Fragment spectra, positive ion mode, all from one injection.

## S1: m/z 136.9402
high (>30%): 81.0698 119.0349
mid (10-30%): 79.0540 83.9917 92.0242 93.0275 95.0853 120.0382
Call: No annotation. Elutes at 4.5 min.

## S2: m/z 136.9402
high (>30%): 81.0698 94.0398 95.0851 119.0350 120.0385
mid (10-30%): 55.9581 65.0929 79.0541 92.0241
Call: No annotation. Elutes at 4.6 min.

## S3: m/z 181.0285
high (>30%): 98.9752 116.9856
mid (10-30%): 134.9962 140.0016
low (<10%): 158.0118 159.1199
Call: Probably not a sample metabolite as such: calcium adduct ion, CaC6H9N2O2+. Estimated probability 0.89. Elutes at 4.4 min.

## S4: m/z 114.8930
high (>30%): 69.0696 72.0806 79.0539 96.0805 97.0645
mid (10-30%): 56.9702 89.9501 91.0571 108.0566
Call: Unassigned. Elutes at 4.5 min.

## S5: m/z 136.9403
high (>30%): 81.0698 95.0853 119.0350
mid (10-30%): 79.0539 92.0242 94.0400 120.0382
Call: Not annotated. Elutes at 4.4 min.

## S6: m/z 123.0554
high (>30%): 80.0494 [C5H6N+ (HNCO lost)] 123.0550 [C6H7N2O+ (precursor)]
mid (10-30%): 82.0523 96.0443 [C5H6NO+ (HCN lost)]
low (<10%): 74.9081 78.0337 [C5H4N+ (CH3NO lost)]
Call: Tentatively Nicotinamide, NC(=O)c1cccnc1 or a related isomer (C6H6N2O, [M+H]+). Estimated probability 0.52. Elutes at 4.5 min.
Possible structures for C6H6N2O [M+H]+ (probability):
- 0.24 Nicotinamide, NC(=O)c1cccnc1
- 0.24 Isonicotinamide, NC(=O)c1ccncc1
- 0.52 something else

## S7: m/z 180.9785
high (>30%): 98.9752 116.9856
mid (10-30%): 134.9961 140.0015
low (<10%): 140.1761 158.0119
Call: Reads as inorganic or metal-containing ion. Estimated probability 0.80. Elutes at 4.3 min.

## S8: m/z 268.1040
high (>30%): 136.0614 [C5H6N5+]
low (<10%): 112.8953 118.0286 [C7H4NO+] 160.9745
Call: C10H14N5O4+; most likely C10H13N5O4 as [M+H]+. No structure assigned. Estimated probability 0.73. Elutes at 4.3 min.
Possible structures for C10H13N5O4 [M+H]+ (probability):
- 0.14 2-(hydroxymethyl)-5-(2-imino-1H-purin-9-yl)oxolane-3,4-diol, N=c1nc2c(c[nH]1)ncn2C1OC(CO)C(O)C1O
- 0.07 Adenosine, Nc1ncnc2c1ncn2C1OC(CO)C(O)C1O
- 0.03 Nc1nncc2c1ncn2C1OC(CO)C(O)C1O
- 0.76 something else

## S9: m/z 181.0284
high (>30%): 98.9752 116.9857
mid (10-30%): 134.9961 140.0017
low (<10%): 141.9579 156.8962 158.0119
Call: Probably not a sample metabolite as such: calcium adduct ion, CaC6H9N2O2+. Estimated probability 0.89. Elutes at 4.5 min.

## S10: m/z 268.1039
high (>30%): 136.0614 [C5H6N5+]
low (<10%): 67.0732 71.0127 [C3H3O2+] 197.0895 254.2792 259.8217
Call: C10H14N5O4+; most likely C10H13N5O4 as [M+H]+. No structure assigned. Estimated probability 0.88. Elutes at 4.5 min.
Possible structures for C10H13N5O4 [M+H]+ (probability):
- 0.35 Adenosine, Nc1ncnc2c1ncn2C1OC(CO)C(O)C1O
- 0.65 something else

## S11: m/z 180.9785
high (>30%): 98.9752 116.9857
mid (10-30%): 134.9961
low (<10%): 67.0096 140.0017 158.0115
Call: Reads as inorganic or metal-containing ion. Estimated probability 0.80. Elutes at 4.4 min.

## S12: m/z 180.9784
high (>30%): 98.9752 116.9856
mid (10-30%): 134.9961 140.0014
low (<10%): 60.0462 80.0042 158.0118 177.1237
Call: Reads as inorganic or metal-containing ion. Estimated probability 0.80. Elutes at 4.5 min.

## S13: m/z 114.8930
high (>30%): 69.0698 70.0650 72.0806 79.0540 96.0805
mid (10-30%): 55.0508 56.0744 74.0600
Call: Unknown. Elutes at 4.4 min.

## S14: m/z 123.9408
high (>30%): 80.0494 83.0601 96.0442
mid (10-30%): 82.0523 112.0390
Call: No confident match or formula. Elutes at 4.4 min.

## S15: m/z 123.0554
high (>30%): 80.0494 [C5H6N+ (HNCO lost)] 123.0551 [C6H7N2O+ (precursor)]
mid (10-30%): 96.0443 [C5H6NO+ (HCN lost)]
low (<10%): 60.0223 62.9254 65.9051 78.0336 [C5H4N+ (CH3NO lost)] 82.0523
Call: [M+H]+ of C6H6N2O, probably Nicotinamide, NC(=O)c1cccnc1. Likely class: Pyridines and derivatives. Estimated probability 0.88. Elutes at 4.4 min.
Possible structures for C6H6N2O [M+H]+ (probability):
- 0.88 Nicotinamide, NC(=O)c1cccnc1
- 0.12 something else

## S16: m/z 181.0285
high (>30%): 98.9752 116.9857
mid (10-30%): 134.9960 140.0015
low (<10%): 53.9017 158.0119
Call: Probably not a sample metabolite as such: calcium adduct ion, CaC6H9N2O2+. Estimated probability 0.89. Elutes at 4.3 min.

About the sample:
MS platform: Thermo Fusion
Sample: method: positive ion mode; run type: standard; material: metabolite standards
Data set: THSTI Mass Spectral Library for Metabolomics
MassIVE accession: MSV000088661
